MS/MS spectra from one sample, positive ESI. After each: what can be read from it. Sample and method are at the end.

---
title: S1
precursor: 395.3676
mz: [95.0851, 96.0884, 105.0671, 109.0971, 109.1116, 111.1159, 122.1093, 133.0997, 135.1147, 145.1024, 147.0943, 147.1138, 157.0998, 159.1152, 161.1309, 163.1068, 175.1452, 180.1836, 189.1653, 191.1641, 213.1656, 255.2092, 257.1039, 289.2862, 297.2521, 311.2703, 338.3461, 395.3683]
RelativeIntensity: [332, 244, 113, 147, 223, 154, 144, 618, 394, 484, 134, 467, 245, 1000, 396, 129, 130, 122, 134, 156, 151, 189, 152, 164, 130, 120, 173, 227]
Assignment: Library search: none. No formula scored well. Low-mass fragments fit 163.1068 C6H15N2O3+, 111.1159 C8H15+, 95.0851 C7H11+. Retention time: 9.4 min.

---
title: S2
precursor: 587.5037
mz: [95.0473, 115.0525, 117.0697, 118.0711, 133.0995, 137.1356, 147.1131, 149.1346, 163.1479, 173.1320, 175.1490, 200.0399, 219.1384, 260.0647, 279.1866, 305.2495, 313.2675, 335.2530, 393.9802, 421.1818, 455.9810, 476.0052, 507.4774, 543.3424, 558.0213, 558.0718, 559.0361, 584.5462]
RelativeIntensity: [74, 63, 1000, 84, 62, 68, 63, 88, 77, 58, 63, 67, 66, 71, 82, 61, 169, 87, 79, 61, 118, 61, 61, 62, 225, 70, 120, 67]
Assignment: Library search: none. No formula scored well. Low-mass fragments fit 173.1320 C13H17+, 163.1479 C12H19+, 117.0697 C9H9+. Retention time: 9.3 min.

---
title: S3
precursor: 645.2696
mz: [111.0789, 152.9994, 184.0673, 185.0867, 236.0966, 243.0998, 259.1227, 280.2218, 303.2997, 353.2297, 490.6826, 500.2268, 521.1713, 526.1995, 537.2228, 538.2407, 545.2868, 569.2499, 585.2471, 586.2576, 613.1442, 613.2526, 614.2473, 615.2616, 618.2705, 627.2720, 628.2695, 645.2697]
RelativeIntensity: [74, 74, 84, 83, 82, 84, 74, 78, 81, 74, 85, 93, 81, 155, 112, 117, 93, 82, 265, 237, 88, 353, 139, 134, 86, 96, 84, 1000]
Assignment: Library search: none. No formula scored well. Losses from the precursor: CH2O to 615.2616, C2H4O2 to 585.2471. Retention time: 8.0 min.

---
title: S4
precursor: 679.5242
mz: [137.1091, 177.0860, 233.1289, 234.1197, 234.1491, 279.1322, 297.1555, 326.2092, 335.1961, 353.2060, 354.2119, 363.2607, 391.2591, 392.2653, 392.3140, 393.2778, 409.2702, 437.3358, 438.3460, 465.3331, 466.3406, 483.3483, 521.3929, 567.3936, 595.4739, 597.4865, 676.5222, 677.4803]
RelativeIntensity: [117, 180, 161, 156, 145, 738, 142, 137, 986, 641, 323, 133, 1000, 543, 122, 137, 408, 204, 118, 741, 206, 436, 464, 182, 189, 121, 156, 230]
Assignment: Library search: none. Tentative formulas, best first: C39H71N2O7+ (84% of fragment height). Retention time: 9.2 min.

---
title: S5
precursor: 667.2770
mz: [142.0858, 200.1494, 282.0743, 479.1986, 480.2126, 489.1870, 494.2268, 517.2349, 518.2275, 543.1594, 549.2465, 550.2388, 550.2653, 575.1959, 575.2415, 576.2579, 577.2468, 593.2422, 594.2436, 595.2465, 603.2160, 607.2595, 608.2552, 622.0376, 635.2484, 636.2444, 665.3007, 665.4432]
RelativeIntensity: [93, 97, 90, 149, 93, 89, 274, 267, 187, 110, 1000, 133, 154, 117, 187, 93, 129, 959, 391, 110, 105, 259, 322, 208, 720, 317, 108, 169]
ann: ["C7H12NO2+", null, "C16H12NO4+", null, null, null, "C27H32N3O6+", null, null, null, null, "C31H36NO8+", null, null, null, null, "C34H33N4O5+", "C34H33N4O6+", null, null, "C36H31N2O7+", null, null, null, "C36H35N4O7+", null, null, null]
Assignment: Ion formula probably C37H39N4O8+. Retention time: 7.9 min.

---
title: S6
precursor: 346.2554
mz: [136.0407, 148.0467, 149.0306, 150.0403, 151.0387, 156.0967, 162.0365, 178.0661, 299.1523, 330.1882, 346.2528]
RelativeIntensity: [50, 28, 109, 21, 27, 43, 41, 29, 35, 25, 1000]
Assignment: Ion formula probably C22H36NS+. Retention time: 9.4 min.

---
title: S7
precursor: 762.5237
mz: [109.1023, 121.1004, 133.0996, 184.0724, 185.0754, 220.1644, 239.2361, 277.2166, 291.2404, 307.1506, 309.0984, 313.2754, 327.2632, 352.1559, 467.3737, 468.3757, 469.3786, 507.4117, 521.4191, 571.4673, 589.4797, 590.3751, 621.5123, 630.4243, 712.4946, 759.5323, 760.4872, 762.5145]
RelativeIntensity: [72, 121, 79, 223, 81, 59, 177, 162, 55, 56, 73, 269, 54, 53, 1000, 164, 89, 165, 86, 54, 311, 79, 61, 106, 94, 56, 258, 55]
ann: ["C8H13+", "C9H13+", "C10H13+", "C5H15NO4P+", null, null, "C16H31O+", "C18H29O2+", null, null, null, null, null, "C21H22NO4+", "C28H51O5+", null, null, null, "C32H57O5+", null, "C37H65O5+", null, "C38H69O6+", null, null, null, null, null]
Assignment: Ion formula probably C40H77NO10P+. Retention time: 8.4 min.

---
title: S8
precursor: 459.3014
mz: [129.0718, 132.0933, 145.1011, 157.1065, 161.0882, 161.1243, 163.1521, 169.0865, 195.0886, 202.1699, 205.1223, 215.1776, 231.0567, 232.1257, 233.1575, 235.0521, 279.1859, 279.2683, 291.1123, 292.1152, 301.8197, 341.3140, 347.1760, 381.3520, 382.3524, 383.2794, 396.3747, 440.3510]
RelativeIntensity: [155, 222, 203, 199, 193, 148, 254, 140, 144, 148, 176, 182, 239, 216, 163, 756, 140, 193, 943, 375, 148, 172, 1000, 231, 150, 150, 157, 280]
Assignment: Composition C28H44O3P+; not identified further. This scan alone may not settle the call. Retention time: 8.6 min.

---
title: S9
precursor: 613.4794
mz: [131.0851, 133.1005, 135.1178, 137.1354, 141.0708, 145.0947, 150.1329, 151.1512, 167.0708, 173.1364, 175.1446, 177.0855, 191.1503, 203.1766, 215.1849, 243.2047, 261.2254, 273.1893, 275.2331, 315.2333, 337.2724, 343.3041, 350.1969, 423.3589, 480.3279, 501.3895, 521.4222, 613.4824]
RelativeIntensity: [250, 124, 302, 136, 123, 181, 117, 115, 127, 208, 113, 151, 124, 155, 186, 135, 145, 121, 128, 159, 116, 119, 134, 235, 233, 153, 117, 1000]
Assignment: Ion formula probably C39H65O5+. This scan alone may not settle the call. Retention time: 8.8 min.

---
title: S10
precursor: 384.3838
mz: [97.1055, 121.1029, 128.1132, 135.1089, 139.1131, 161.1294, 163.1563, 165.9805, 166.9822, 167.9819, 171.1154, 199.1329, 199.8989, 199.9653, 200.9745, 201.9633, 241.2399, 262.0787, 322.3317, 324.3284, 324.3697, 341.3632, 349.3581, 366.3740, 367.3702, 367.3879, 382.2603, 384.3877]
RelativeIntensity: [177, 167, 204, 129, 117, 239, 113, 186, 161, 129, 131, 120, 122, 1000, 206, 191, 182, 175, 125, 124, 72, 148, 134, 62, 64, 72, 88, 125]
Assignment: Ion formula probably C24H50NO2+. Much of the strong signal is not assigned to this ion. Retention time: 9.0 min.

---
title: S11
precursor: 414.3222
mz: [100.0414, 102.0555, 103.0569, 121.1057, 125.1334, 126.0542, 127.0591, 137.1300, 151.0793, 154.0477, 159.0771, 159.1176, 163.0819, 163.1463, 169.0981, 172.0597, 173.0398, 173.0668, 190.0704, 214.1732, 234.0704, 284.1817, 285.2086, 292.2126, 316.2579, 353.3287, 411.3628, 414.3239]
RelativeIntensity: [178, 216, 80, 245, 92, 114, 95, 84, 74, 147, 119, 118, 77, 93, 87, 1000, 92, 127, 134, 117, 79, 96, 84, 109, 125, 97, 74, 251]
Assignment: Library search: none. No formula scored well. Low-mass fragments fit 159.1176 C12H15+, 125.1334 C9H17+, 102.0555 C4H8NO2+. Retention time: 7.5 min.

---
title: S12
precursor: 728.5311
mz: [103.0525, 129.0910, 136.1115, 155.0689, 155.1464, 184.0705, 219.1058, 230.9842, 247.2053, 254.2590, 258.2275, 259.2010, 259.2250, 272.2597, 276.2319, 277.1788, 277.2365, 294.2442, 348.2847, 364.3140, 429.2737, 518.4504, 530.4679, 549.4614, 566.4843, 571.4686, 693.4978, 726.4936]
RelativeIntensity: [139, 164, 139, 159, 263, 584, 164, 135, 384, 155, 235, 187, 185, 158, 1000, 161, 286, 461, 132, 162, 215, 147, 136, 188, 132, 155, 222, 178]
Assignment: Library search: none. No formula scored well. Losses from the precursor: H2O + NH3 to 693.4978. Low-mass fragments fit 136.1115 C9H14N+. Retention time: 7.9 min.

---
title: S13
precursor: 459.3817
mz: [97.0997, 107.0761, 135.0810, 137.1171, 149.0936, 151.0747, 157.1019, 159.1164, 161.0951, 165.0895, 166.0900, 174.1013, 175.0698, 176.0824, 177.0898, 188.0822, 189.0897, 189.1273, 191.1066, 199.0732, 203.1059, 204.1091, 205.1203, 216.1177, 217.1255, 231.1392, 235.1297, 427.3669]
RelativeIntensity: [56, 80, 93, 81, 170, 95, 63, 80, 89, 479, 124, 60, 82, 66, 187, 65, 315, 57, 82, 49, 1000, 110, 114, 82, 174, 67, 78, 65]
ann: ["C7H13+", null, "C9H11O+", null, null, "C9H11O2+", "C12H13+", "C12H15+", "C11H13O+", "C10H13O2+", null, null, null, null, "C11H13O2+", null, "C12H13O2+", "C13H17O+", "C12H15O2+", null, "C13H15O2+", null, "C13H17O2+", null, null, "C15H19O2+", null, null]
Assignment: Ion formula probably C30H51O3+. Retention time: 9.0 min.

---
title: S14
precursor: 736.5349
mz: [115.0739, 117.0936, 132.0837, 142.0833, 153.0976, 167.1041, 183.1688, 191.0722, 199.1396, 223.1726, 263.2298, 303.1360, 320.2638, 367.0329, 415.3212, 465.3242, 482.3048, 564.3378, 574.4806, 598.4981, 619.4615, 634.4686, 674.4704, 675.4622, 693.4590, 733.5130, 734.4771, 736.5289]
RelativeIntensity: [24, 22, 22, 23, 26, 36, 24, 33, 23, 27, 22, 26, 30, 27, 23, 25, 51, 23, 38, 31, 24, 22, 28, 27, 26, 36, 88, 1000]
ann: ["C6H11O2+", null, null, "C5H13NNaO2+", null, "C8H16NaO2+", null, null, null, null, null, null, null, null, null, null, "C24H45NNaO7+", null, null, null, null, null, null, null, null, null, null, "C40H75NNaO9+ (precursor)"]
Assignment: Composition C40H75NNaO9+; not identified further. Another ion of the same compound would help confirm this. Retention time: 8.7 min.

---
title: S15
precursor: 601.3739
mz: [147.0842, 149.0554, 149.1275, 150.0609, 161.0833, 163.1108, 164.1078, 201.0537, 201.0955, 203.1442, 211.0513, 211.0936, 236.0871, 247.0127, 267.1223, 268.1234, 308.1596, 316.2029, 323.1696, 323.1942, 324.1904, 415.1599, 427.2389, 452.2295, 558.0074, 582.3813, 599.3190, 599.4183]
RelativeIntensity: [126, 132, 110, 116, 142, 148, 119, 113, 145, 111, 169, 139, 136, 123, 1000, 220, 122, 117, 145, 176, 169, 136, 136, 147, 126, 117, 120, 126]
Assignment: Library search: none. No formula scored well. Low-mass fragments fit 164.1078 C10H14NO+, 149.1275 C6H17N2O2+. Retention time: 7.5 min.

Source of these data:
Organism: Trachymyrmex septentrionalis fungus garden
MS platform: maXis
Preparation in this study: Fungus garden extracted with DCM:MeOH 2:1; UPLC on Kinetex 1.7 um C18 column (50x2.1 mm) with maXis Q-TOF (Bruker) ESI MS/MS.
Sample metadata: method: C18 UHPLC, maXis Q-TOF ESI; extract: DCM:MeOH 2:1; material: fungus garden
Dataset: 20180213 NSF FGA metadata MassIVE
